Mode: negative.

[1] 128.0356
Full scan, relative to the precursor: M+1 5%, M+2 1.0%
82.0304 3 C4H4NO- (CH2O2 lost), 85.0299 2 C4H5O2- (HNCO lost), 128.0356 100 precursor
Assignment: Composition C5H6NO3-; not identified further. A better scan would help confirm this. (p = 0.98). Eluted at 14.0 min. Collision energy 40.

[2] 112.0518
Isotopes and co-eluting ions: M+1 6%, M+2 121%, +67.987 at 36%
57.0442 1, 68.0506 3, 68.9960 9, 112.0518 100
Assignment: Ion C4H6N3O-, likely [M-H]- of C4H7N3O; structure open. Eluted at 14.9 min. Collision energy 40.

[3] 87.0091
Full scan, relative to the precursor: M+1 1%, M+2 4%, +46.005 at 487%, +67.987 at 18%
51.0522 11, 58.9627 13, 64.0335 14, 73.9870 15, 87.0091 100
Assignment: Ion formula probably C3H3O3-. Eluted at 14.8 min. Collision energy 40.

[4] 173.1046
76.9703 4, 111.0091 1, 114.0559 1, 131.0829 100 C5H11N2O2- (CH2N2 lost), 136.9373 1, 140.1688 1, 154.9477 98, 155.9475 6, 156.0780 4 C6H10N3O2- (NH3 lost), 164.1525 1, 173.1045 3 precursor
Assignment: [M-H]- of C6H14N4O2, probably Arginine, NC(N)=NCCCC(N)C(=O)O. (p = 0.79) The spectrum may be mixed. Eluted at 14.5 min. Collision energy 40.
Candidates for C6H14N4O2 [M-H]-, with the chance of each: Arginine, NC(N)=NCCCC(N)C(=O)O 79% | not listed 21%

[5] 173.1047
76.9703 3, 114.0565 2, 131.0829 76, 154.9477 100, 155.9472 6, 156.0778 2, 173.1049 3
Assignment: [M-H]- of C6H14N4O2, probably Arginine, NC(N)=NCCCC(N)C(=O)O. Some main peaks are unassigned, so the spectrum may be mixed. The spectrum may be mixed. Eluted at 14.9 min. Collision energy 40.

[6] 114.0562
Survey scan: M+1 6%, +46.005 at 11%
71.0140 6 C3H3O2- (C2H5N lost), 71.0505 2 C4H7O- (HNCO lost), 73.0524 1, 114.0562 100 precursor
Assignment: Ion C5H8NO2-, likely [M-H]- of C5H9NO2; structure open. (p = 0.88). Eluted at 14.5 min. Collision energy 40.

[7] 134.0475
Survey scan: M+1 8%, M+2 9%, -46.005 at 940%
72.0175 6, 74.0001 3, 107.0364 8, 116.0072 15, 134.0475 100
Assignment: Composition C5H4N5-; not identified further. A better scan would help confirm this. Eluted at 14.0 min. Collision energy 40.

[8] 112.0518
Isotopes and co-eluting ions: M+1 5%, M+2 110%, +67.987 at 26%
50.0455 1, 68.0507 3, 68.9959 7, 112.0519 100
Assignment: Ion C4H6N3O-, likely [M-H]- of C4H7N3O; structure open. Eluted at 14.7 min. Collision energy 40.

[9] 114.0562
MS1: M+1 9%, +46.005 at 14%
66.0348 2 C4H4N- (CH4O2 lost), 70.0304 1 C3H4NO- (C2H4O lost), 71.0140 6 C3H3O2- (C2H5N lost), 71.0503 2 C4H7O- (HNCO lost), 82.9752 2, 114.0562 100 precursor
Assignment: Ion C5H8NO2-, likely [M-H]- of C5H9NO2; structure open. (p = 0.75). Eluted at 14.1 min. Collision energy 40.

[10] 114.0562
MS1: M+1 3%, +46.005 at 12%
66.0351 2 C4H4N- (CH4O2 lost), 71.0141 5 C3H3O2- (C2H5N lost), 71.0504 3 C4H7O- (HNCO lost), 107.1125 2, 109.9002 2, 114.0562 100 precursor
Assignment: Ion C5H8NO2-, likely [M-H]- of C5H9NO2; structure open. (p = 0.73). Eluted at 15.1 min. Collision energy 40.

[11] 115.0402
64.0590 9, 71.0141 99 C3H3O2- (C2H4O lost), 71.0504 100 C4H7O- (CO2 lost), 73.0410 12, 97.0299 10 C5H5O2- (H2O lost), 97.9313 12, 115.0404 73 precursor
Assignment: Ion C5H7O3-, likely [M-H]- of C5H8O3; structure open. A better scan would help confirm this. (p = 0.92) The spectrum may be mixed. Eluted at 13.8 min. Collision energy 40.
Candidates for C5H8O3 [M-H]-, with the chance of each: Levulinic acid, CC(=O)CCC(=O)O 23% | 3-hydroxycyclobutane-1-carboxylic acid, O=C(O)C1CC(O)C1 10% | 5-oxopentanoate, O=CCCCC(=O)O 8% | not listed 59%

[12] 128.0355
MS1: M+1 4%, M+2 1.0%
55.0511 2, 82.0304 2 C4H4NO- (CH2O2 lost), 128.0357 100 precursor
Assignment: Composition C5H6NO3-; not identified further. A better scan would help confirm this. (p = 0.98). Eluted at 14.6 min. Collision energy 40.

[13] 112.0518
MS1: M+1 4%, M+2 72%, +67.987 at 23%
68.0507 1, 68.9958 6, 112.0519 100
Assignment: Ion C4H6N3O-, likely [M-H]- of C4H7N3O; structure open. Eluted at 13.7 min. Collision energy 40.

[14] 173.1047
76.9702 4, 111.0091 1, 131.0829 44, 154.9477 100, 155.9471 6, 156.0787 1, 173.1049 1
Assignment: [M-H]- of C6H14N4O2, probably Arginine, NC(N)=NCCCC(N)C(=O)O. Some main peaks are unassigned, so the spectrum may be mixed. The spectrum may be mixed. Eluted at 15.1 min. Collision energy 40.

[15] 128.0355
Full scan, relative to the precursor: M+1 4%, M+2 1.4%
82.0303 2 C4H4NO- (CH2O2 lost), 84.0454 1 C4H6NO- (CO2 lost), 91.8644 2, 128.0356 100 precursor
Assignment: Composition C5H6NO3-; not identified further. (p = 1.00). Eluted at 14.8 min. Collision energy 40.

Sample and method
Organism or sample type: Mus musculus
Mass spectrometer: Thermo Q Exactive Plus Orbitrap
Sample: genotype: wild type; material: bone marrow-derived macrophages; treatment: untreated; chromatography: HILIC; XBridge Amide (100 x 4.6mm, 3.5um)
Title: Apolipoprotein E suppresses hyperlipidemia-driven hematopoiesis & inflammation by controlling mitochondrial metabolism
